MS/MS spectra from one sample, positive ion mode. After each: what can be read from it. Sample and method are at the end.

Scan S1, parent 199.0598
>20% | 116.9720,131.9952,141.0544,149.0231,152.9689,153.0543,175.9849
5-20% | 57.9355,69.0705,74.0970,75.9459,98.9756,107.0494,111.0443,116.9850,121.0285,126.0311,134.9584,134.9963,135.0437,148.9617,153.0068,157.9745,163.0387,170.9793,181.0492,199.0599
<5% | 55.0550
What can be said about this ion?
Ion C9H11O5+, likely [M+H]+ of C9H10O5; structure open. Much of the strong signal is not assigned to this ion. Energy setting: 27.5.

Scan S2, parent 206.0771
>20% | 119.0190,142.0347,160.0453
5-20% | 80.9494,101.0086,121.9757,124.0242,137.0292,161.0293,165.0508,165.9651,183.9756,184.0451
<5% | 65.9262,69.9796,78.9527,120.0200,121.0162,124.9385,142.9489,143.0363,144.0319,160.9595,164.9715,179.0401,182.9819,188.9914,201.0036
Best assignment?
Probably not a sample metabolite as such: magnesium adduct ion, MgC8H12N3O2+. Energy setting: 27.5.

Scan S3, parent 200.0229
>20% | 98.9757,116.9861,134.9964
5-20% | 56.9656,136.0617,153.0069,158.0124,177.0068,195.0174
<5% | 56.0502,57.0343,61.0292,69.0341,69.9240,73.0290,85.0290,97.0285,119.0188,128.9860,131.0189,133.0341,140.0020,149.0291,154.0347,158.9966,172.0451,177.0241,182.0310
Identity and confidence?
Likely inorganic or metal-containing ion. Energy setting: 27.5.

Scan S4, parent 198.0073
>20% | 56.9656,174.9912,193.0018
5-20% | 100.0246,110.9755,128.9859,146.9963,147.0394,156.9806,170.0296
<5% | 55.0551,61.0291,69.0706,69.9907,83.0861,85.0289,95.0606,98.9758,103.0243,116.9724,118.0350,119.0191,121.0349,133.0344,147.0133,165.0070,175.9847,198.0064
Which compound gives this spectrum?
Probably not a sample metabolite as such: calcium adduct ion, CaC6H8NO4+. Energy setting: 27.5.

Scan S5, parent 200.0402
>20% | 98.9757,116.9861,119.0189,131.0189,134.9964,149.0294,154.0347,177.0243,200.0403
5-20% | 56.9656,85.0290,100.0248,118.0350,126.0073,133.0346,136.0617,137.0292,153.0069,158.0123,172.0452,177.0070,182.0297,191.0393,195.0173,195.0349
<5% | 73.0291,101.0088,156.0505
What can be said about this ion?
Neutral losses: H2O to 182.0297, CO to 172.0452, CH2O2 to 154.0347. No confident formula. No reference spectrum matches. Energy setting: 27.5.

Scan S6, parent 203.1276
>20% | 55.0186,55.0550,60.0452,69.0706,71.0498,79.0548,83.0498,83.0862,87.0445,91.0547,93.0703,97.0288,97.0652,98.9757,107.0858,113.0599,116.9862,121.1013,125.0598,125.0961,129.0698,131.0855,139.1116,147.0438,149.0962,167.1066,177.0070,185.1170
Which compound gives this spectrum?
Neutral losses: H2O to 185.1170, 2 H2O to 167.1066, 3 H2O to 149.0962, CH2O2 + H2O to 139.1116. Low-mass fragments fit 125.0961 C8H13O+, 113.0599 C6H9O2+, 97.0652 C6H9O+, 87.0445 C4H7O2+, 83.0862 C6H11+, 83.0498 C5H7O+, 71.0498 C4H7O+, 69.0706 C5H9+, 55.0186 C3H3O+. No confident formula. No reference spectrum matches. Energy setting: 27.5.

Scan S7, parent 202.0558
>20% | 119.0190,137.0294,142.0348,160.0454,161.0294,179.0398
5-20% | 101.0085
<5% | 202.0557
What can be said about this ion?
Neutral losses: C2H2O to 160.0454, C2H4O2 to 142.0348. No confident formula. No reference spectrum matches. Energy setting: 27.5.

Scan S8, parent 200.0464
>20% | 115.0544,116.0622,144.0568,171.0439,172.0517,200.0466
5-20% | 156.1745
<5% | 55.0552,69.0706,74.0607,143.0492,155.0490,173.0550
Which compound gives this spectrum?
Neutral losses: CO to 172.0517. No confident formula. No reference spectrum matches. Energy setting: 27.5.

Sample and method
Study organism: Coriandrum sativum
MS platform: Q Exactive
Title: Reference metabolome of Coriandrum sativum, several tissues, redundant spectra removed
